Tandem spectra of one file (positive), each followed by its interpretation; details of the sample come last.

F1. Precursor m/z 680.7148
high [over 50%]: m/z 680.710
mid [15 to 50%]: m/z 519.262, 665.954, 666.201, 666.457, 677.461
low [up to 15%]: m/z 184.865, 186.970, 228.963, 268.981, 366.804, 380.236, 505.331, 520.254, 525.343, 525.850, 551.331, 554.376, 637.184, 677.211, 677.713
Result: Reads as inorganic or metal-containing ion. This scan alone may not settle the call. (p = 0.78). RT = 7.2 min

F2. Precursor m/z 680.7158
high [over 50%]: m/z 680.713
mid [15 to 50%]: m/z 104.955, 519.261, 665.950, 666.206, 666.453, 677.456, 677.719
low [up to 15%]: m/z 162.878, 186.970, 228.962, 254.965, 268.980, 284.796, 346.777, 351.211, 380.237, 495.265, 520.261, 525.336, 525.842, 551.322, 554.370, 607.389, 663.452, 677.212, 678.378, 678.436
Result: Reads as inorganic or metal-containing ion. This scan alone may not settle the call. (p = 0.77). RT = 7.2 min

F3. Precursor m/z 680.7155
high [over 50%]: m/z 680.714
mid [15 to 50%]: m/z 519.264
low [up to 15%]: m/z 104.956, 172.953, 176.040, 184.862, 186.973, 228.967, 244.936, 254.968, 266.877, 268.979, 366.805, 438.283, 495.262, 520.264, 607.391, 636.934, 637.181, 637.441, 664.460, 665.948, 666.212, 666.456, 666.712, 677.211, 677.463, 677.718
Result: Reads as inorganic or metal-containing ion. This scan alone may not settle the call. (p = 0.78). RT = 7.2 min

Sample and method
Sample origin: Paenibacillus
MS platform: impact HD
Sample metadata: treatment: no additive; time: 96 h; medium: BHI; material: bacterial culture extract
Study: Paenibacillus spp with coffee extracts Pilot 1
Tags: Paenibacillus, Coffee
Accession: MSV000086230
